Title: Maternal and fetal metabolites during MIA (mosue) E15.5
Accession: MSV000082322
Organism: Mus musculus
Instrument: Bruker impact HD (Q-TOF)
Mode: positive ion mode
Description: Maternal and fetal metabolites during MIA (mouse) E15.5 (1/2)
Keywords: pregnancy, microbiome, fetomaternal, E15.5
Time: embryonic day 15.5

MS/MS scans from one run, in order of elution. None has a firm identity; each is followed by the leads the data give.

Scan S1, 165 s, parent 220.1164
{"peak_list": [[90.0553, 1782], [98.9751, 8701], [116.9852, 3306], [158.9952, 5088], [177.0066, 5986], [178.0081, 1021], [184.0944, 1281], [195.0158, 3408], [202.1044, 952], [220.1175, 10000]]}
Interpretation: The ion is C9H18NO5+. Much of the strong signal is not assigned to this ion.

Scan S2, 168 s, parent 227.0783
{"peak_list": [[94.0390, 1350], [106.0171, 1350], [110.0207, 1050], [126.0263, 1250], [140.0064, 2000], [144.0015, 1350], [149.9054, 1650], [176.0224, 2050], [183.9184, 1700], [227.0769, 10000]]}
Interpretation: The ion is C11H12N2NaO2+. Another ion of the same compound would help confirm this.

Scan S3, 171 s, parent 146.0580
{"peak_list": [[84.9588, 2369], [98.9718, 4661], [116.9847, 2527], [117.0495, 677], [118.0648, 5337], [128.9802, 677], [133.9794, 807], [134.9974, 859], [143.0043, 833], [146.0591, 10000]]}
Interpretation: Low-mass fragments fit 118.0648 C8H8N+. No formula scored well. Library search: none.

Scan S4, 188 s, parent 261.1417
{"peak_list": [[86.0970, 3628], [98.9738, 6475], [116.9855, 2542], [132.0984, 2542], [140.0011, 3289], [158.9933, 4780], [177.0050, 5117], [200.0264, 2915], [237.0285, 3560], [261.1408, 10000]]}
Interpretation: The ion is C11H21N2O5+. This scan alone may not settle the call. Much of the strong signal is not assigned to this ion.

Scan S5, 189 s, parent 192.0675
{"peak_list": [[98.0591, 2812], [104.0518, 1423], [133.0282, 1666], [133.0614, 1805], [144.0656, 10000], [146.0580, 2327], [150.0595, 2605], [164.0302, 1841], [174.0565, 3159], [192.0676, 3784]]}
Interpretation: Precursor loses H2O to 174.0565. Ranked ion formulas (unconfirmed): C7H14NO3S+, score 0.38. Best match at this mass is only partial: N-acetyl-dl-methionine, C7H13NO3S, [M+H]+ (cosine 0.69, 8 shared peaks).

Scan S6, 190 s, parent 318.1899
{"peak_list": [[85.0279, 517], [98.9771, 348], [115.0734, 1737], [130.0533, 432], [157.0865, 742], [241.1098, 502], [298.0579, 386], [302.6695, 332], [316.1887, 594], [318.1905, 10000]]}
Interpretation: Low-mass fragments fit 85.0279 C4H5O2+. No formula scored well. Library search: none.

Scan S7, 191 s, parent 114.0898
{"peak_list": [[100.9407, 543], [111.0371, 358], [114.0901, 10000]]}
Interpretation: Likely inorganic or metal-containing ion. This scan alone may not settle the call.

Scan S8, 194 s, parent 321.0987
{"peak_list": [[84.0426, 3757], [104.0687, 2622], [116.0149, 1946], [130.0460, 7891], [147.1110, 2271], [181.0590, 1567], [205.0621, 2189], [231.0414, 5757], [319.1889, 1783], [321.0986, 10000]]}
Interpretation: Low-mass fragments fit 104.0687 C4H10NO2+. No formula scored well. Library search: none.

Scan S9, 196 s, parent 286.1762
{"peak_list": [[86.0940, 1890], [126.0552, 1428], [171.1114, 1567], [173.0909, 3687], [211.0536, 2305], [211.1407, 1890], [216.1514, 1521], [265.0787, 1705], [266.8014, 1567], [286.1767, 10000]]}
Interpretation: Low-mass fragments fit 126.0552 C6H8NO2+. No formula scored well. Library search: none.

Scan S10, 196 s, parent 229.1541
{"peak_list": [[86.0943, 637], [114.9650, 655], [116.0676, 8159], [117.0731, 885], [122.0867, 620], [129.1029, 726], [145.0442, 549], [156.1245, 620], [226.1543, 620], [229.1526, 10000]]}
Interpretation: Likely formula C11H20N2O3 ([M+H]+, ion C11H21N2O3+).

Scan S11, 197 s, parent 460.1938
{"peak_list": [[166.0707, 831], [179.0783, 942], [180.0847, 2979, "C6H14NO5+"], [194.1029, 1469, "C8H12N5O+"], [256.1300, 734], [313.1416, 10000], [314.1412, 1163, "C12H20N5O5+ (C8H6N2O lost)"], [457.2656, 803], [457.7572, 789], [460.1899, 4639, "precursor"]]}
Interpretation: [M+H]+ of C20H25N7O6; best candidate, uncertain: 5-methyltetrahydrofolic acid, CN1c2c(nc(N)[nH]c2=O)NCC1CNc1ccc(C(=O)NC(CCC(=O)O)C(=O)O)cc1. Class: Pteridines and derivatives.
Chance of each structure for C20H25N7O6 [M+H]+: 5-methyltetrahydrofolic acid, CN1c2c(nc(N)[nH]c2=O)NCC1CNc1ccc(C(=O)NC(CCC(=O)O)C(=O)O)cc1 (0.58); Nc1nc2c(c(=O)[nH]1)NC(CCNc1ccc(C(=O)NC(CCC(=O)O)C(=O)O)cc1)CN2 (0.13); CN1c2nc(N)[nH]c(=O)c2NCC1CNc1ccc(C(=O)NC(CCC(=O)O)C(=O)O)cc1 (0.06); something else (0.23)

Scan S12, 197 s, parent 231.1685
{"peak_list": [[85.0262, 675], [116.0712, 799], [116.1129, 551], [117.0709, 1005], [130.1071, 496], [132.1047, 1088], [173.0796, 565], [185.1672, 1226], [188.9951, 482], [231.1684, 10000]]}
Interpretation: Best ion formula, uncertain: C11H23N2O3+. This scan alone may not settle the call.

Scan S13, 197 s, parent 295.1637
{"peak_list": [[85.0276, 1663, "C4H5O2+"], [86.0955, 10000, "C5H12N+"], [136.0752, 1116, "C8H10NO+ (C7H13NO3 lost)"], [155.0507, 855], [182.0789, 1164, "C9H12NO3+ (C6H11NO lost)"], [198.9580, 903], [228.0544, 1116], [237.0687, 2233], [293.1614, 855], [295.1607, 4370, "precursor"]]}
Interpretation: [M+H]+ of C15H22N2O4; a weak lead is Ile-Tyr, CCC(C)C(N)C(=O)NC(Cc1ccc(O)cc1)C(=O)O or something close to it.
Chance of each structure for C15H22N2O4 [M+H]+: H-Leu-Tyr-OH, CC(C)CC(N)C(=O)NC(Cc1ccc(O)cc1)C(=O)O (0.30); Ile-Tyr, CCC(C)C(N)C(=O)NC(Cc1ccc(O)cc1)C(=O)O (0.25); something else (0.45)

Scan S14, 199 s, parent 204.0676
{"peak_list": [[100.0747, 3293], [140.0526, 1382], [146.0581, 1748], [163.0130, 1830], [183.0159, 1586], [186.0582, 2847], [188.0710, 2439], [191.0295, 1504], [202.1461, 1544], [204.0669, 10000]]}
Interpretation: No formula scored well. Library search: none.

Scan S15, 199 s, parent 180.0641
{"peak_list": [[84.0812, 565], [98.9750, 981], [105.0321, 10000, "C7H5O+ (C2H5NO2 lost)"], [106.0391, 565], [116.9828, 511], [139.9630, 766], [139.9980, 2057], [158.0096, 591], [173.0185, 484], [180.0628, 3374, "precursor"]]}
Interpretation: Best ion formula, uncertain: C9H10NO3+.
